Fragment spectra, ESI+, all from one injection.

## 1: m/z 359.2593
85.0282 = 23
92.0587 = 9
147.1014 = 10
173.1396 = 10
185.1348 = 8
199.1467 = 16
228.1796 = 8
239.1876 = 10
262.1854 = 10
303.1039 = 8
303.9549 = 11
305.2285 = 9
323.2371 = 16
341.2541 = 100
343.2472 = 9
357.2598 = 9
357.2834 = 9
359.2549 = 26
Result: Ion formula C23H35O3+; adduct and structure open. tR 365 s.

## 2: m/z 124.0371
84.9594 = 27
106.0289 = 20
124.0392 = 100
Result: Tentative composition C6H6NO2+. tR 367 s.

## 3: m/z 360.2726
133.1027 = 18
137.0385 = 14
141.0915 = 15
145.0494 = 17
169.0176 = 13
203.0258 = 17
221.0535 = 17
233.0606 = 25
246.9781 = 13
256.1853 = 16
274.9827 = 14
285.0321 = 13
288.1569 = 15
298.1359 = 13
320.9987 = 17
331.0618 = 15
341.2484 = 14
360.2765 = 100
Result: Tentative composition C19H38NO5+. This scan alone may not settle the call. Much of the strong signal is not assigned to this ion. tR 368 s.

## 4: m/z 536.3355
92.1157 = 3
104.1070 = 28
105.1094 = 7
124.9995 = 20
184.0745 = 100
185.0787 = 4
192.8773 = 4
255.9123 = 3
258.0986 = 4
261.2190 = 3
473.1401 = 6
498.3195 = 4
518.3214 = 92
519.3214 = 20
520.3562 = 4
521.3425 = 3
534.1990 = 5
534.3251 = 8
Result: Probably PC 18:1, C26H50NO8P, as [M+H]+. This scan alone may not settle the call. Confidence 0.78. tR 402 s.
Assigned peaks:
m/z 104.1070 C5H14NO+
m/z 124.9995 C2H6O4P+
m/z 184.0745 C5H15NO4P+

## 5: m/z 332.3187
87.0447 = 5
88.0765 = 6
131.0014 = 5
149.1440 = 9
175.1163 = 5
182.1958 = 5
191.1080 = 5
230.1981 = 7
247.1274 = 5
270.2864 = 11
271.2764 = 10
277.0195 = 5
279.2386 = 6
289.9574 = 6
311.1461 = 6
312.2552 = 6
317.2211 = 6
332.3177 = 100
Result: Tentative composition C19H42NO3+. This scan alone may not settle the call. tR 411 s.

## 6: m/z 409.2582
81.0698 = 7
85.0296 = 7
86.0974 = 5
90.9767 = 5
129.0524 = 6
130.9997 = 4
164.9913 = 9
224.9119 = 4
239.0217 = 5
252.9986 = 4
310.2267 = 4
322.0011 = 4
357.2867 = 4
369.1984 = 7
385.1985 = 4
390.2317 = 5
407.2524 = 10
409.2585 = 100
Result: By mass alone: 86.0974 C5H12N+, 85.0296 C4H5O2+, 81.0698 C6H9+. Possible markers: 86.0974 (leucine or isoleucine immonium). Formula: undetermined. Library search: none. tR 412 s.

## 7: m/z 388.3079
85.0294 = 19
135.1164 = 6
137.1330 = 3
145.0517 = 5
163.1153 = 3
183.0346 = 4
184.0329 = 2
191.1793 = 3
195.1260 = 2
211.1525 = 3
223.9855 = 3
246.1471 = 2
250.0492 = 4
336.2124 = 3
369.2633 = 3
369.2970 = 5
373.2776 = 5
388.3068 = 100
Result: Tentative composition C21H42NO5+. This scan alone may not settle the call. tR 414 s.

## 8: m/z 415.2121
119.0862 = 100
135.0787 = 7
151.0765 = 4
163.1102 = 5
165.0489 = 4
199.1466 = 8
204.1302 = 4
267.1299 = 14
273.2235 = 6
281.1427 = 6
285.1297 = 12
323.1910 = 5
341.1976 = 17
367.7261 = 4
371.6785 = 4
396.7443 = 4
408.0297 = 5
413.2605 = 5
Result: Tentative composition C22H32NaO6+. Confidence 0.54. tR 418 s.
Assigned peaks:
m/z 119.0862 C9H11+
m/z 135.0787 C7H12NaO+
m/z 163.1102 C9H16NaO+
m/z 273.2235 C19H29O+
m/z 341.1976 C18H29O6+

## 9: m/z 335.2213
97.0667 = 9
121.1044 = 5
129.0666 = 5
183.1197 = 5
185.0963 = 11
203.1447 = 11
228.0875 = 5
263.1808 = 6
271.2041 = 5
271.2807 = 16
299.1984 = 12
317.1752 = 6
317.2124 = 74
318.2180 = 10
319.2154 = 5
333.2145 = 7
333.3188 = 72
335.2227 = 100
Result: Ion C20H31O4+, likely [M+H]+ of C20H30O4; structure open. tR 419 s.

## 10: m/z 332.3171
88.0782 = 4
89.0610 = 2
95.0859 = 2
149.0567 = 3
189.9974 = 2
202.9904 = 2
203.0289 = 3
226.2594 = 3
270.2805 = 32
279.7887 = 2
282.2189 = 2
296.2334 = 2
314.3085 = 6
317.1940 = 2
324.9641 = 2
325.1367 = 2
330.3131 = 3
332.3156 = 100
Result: Tentative composition C19H42NO3+. Confidence 0.80. tR 423 s.
Assigned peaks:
m/z 95.0859 C7H11+
m/z 270.2805 C17H36NO+
m/z 314.3085 C19H40NO2+
m/z 332.3156 C19H42NO3+ precursor

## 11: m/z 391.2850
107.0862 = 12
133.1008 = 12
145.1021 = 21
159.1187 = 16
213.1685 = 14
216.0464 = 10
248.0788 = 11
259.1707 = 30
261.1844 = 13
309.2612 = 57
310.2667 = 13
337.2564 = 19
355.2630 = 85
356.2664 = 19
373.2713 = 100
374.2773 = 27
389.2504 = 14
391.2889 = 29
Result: Ion formula C24H39O4+; adduct and structure open. This scan alone may not settle the call. tR 424 s.

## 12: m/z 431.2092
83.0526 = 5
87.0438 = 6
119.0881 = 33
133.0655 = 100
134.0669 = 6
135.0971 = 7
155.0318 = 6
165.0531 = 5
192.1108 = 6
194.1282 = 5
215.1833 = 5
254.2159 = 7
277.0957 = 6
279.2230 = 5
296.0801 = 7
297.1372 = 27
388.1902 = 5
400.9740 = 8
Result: Tentative composition C24H31O7+. This scan alone may not settle the call. Confidence 0.81. tR 427 s.
Assigned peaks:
m/z 87.0438 C4H7O2+
m/z 133.0655 C9H9O+

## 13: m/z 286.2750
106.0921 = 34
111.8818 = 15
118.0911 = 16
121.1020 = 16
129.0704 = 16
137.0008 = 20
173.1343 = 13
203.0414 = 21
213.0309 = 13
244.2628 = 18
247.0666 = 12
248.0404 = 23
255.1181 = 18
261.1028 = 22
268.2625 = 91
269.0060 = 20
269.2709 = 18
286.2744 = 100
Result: Tentative composition C17H36NO2+. tR 432 s.

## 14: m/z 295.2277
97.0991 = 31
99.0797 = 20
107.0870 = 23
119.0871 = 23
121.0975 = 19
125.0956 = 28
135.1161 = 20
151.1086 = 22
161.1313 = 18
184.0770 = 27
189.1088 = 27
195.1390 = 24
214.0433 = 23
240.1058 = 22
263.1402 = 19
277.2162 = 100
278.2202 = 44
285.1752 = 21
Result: Ion formula C18H31O3+; adduct and structure open. Much of the strong signal is not assigned to this ion. tR 438 s.

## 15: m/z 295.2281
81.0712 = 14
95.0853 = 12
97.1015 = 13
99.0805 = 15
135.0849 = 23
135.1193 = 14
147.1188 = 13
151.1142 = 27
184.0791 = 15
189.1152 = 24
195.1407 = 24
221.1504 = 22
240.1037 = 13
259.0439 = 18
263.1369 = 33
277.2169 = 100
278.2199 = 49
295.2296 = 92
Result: Ion formula C18H31O3+; adduct and structure open. Much of the strong signal is not assigned to this ion. tR 439 s.

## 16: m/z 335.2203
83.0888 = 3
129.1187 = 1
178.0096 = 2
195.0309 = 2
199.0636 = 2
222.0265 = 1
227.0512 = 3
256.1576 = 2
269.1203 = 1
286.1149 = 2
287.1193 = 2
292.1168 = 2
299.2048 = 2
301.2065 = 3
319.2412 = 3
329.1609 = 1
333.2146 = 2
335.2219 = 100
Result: Tentative composition C18H32NaO4+. This scan alone may not settle the call. tR 441 s.

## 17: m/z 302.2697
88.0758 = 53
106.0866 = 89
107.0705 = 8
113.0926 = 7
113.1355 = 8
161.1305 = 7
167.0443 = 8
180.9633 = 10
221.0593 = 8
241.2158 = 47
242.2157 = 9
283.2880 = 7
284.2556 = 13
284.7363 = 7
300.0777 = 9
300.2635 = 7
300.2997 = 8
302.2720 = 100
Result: Tentatively N,N-bis(2-hydroxyethyl)tridecanamide, CCCCCCCCCCCCC(=O)N(CCO)CCO or a related isomer (C17H35NO3, [M+H]+). Confidence 0.50. tR 453 s.
Ranked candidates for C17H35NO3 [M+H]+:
N,N-bis(2-hydroxyethyl)tridecanamide, CCCCCCCCCCCCC(=O)N(CCO)CCO 50%
something else 50%
Assigned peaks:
m/z 88.0758 C4H10NO+
m/z 106.0866 C4H12NO2+
m/z 107.0705 C4H11O3+
m/z 241.2158 C15H29O2+
m/z 302.2720 C17H36NO3+ precursor

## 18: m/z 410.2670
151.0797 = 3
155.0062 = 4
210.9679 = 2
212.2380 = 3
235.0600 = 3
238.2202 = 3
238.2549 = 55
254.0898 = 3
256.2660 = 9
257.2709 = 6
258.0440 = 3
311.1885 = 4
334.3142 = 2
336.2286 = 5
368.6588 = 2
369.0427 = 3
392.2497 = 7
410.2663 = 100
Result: Probably LPE O-14:1, C19H40NO6P, as [M+H]+. Confidence 0.76. tR 457 s.
Assigned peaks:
m/z 212.2380 C14H30N+
m/z 238.2549 C16H32N+
m/z 256.2660 C16H34NO+
m/z 336.2286 C16H35NO4P+
m/z 410.2663 C19H41NO6P+ precursor

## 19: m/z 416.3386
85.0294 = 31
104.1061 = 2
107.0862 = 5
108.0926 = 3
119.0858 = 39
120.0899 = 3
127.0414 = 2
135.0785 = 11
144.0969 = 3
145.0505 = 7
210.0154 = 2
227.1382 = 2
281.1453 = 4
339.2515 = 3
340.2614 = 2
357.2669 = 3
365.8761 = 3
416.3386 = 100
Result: Tentative composition C23H46NO5+. This scan alone may not settle the call. Confidence 0.77. tR 464 s.
Assigned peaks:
m/z 85.0294 C4H5O2+
m/z 107.0862 C8H11+
m/z 119.0858 C9H11+
m/z 145.0505 C6H9O4+
m/z 357.2669 C20H37O5+
m/z 416.3386 C23H46NO5+ precursor

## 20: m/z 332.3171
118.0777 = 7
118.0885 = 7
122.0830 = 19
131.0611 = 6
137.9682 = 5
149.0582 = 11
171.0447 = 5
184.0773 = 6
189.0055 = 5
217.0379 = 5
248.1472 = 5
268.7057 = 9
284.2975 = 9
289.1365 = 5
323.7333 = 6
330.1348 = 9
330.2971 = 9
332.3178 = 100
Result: Tentative composition C19H42NO3+. This scan alone may not settle the call. tR 465 s.

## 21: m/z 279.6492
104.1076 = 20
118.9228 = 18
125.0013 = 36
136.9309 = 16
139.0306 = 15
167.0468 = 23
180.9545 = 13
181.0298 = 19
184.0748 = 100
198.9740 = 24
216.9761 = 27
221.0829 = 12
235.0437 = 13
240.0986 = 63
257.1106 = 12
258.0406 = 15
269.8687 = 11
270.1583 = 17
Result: Formula: undetermined. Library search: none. tR 469 s.

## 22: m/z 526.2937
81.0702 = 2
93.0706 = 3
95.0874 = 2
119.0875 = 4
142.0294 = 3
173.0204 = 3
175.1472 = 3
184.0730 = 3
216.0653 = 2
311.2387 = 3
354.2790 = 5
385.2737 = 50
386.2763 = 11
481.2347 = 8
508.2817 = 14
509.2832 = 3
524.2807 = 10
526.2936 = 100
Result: Ion formula C27H45NO7P+; adduct and structure open. tR 474 s.

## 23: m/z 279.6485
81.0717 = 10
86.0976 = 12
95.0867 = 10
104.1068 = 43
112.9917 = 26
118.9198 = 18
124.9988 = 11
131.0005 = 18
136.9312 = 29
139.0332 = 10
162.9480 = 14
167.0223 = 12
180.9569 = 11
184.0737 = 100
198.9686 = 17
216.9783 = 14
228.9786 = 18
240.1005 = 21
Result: Formula: undetermined. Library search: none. tR 477 s.

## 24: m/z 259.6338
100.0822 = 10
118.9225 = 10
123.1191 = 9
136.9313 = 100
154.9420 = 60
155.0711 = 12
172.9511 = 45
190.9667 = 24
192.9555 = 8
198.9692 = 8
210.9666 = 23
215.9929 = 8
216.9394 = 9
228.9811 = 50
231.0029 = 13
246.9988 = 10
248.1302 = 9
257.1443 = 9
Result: Likely inorganic or metal-containing ion. Confidence 0.80. tR 502 s.

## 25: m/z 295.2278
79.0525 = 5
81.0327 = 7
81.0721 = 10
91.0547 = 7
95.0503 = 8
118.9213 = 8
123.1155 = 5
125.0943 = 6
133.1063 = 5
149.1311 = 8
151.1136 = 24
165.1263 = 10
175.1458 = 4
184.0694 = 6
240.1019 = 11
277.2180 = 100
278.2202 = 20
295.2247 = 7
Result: Ion formula C18H31O3+; adduct and structure open. Confidence 1.00. tR 512 s.
Assigned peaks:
m/z 81.0327 C5H5O+
m/z 91.0547 C7H7+
m/z 95.0503 C6H7O+
m/z 277.2180 C18H29O2+
m/z 295.2247 C18H31O3+ precursor

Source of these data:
Source: Mus musculus
Acquired on: maXis
Material: colon
Treatment: poly I:C, no Streptococcus
Study: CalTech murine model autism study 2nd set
